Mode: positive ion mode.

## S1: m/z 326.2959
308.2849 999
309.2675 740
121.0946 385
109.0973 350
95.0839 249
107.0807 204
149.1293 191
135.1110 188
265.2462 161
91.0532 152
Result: Mass differences fit NH3 to 309.2675, H2O to 308.2849. Small ions: 107.0807 C3H11N2O2+. No confident formula. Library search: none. Eluted at 11.0 min.

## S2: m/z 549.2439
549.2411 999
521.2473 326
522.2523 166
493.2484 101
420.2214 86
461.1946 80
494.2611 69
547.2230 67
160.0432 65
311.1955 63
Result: Mass differences fit CO to 521.2473. No confident formula. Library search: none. Eluted at 11.4 min.

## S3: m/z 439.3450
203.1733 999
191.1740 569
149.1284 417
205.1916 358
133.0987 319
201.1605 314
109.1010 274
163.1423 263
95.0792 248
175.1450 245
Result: Small ions: 163.1423 C7H19N2O2+, 109.1010 C8H13+. No confident formula. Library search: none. Eluted at 11.5 min.

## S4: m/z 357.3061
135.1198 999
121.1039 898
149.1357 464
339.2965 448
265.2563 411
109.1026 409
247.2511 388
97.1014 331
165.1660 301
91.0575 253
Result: Mass differences fit H2O to 339.2965. Small ions: 97.1014 C7H13+. No confident formula. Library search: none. Eluted at 11.6 min.

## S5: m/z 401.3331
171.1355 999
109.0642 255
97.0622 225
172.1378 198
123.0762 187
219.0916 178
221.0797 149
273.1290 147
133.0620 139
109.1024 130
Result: No confident formula. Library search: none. Eluted at 12.0 min.

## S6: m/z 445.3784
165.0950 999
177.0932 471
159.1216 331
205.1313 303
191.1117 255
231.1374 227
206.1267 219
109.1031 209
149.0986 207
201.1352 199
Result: No confident formula. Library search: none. Eluted at 12.1 min.

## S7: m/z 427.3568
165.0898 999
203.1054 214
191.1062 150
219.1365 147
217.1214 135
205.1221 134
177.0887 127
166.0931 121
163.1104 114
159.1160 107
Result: Ion formula probably C29H47O2+. Eluted at 12.1 min.
Chance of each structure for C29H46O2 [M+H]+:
  CC(C)=CCCC(C)CCCC(C)=CCCC1(C)CCc2c(C)c(O)c(C)c(C)c2O1 (in silico) 0.13
  not listed 0.87
Peak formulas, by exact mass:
  159.1160 = C12H15+
  163.1104 = C11H15O+
  165.0898 = C10H13O2+
  191.1062 = C12H15O2+
  203.1054 = C13H15O2+
  205.1221 = C13H17O2+
  217.1214 = C14H17O2+
  219.1365 = C14H19O2+

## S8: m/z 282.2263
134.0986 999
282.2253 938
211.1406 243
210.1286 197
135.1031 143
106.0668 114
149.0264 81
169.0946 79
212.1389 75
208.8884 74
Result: Candidate ion formulas, none certain: C17H32NS+, score 0.13. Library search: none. Eluted at 12.2 min.

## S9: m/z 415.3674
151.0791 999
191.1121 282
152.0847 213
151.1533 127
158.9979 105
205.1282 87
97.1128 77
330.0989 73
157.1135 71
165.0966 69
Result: No confident formula. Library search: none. Eluted at 12.7 min.

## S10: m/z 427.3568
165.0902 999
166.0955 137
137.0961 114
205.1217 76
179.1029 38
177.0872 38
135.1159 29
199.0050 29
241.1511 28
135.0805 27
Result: Ion formula probably C29H47O2+. This ion alone may not settle the call. Eluted at 13.0 min.
Peak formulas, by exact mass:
  137.0961 = C9H13O+
  165.0902 = C10H13O2+
  205.1217 = C13H17O2+

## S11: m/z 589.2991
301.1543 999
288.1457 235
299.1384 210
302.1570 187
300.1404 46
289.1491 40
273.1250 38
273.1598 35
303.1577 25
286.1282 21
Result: [M+H]+ of C33H40N4O6; a weak lead is CCC1=C(C)C(=O)NC1=Cc1[nH]c(Cc2[nH]c(CC3=NC(=O)C(C)=C3CC)c(CCC(=O)O)c2C)c(C)c1CCC(=O)O or something close to it. Eluted at 13.3 min.
Chance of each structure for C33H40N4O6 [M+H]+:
  CCC1=C(C)C(=Cc2[nH]c(Cc3[nH]c(C=C4NC(=O)C(CC)=C4C)c(C)c3CCC(=O)O)c(CCC(=O)O)c2C)NC1=O 0.25
  CCC1=C(C)C(=Cc2[nH]c(Cc3[nH]c(C=C4NC(=O)C(C)=C4CC)c(C)c3CCC(=O)O)c(CCC(=O)O)c2C)NC1=O 0.20
  CCC1=C(C)C(=O)N=C1Cc1[nH]c(Cc2[nH]c(CC3=NC(=O)C(C)=C3CC)c(C)c2CCC(=O)O)c(CCC(=O)O)c1C 0.06
  CCC1=C(C)C(=O)NC1=Cc1[nH]c(Cc2[nH]c(CC3=NC(=O)C(C)=C3CC)c(CCC(=O)O)c2C)c(C)c1CCC(=O)O 0.04
  not listed 0.45
Peak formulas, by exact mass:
  288.1457 = C16H20N2O3+•
  299.1384 = C17H19N2O3+
  301.1543 = C17H21N2O3+

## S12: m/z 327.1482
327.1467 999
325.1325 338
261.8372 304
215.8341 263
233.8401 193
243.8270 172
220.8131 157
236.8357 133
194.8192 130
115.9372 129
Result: Ion formula probably C22H19N2O+. Much of the strong signal is not assigned to this ion. Eluted at 15.3 min.

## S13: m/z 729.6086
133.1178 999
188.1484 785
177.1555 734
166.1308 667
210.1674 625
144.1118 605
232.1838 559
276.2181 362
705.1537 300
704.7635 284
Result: Small ions: 144.1118 C6H14N3O+. No confident formula. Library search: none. Eluted at 16.3 min.

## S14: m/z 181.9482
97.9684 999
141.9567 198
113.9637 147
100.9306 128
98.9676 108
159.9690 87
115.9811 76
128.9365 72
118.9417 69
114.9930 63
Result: Likely inorganic or metal-containing ion. Eluted at 16.8 min.

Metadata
Source: Homo sapiens
Mass spectrometer: maXis
Preparation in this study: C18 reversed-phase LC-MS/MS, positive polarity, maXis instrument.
This injection: method: C18 LC-MS/MS, positive mode, maXis; material: stool; clinical group: inflammatory bowel disease
Study: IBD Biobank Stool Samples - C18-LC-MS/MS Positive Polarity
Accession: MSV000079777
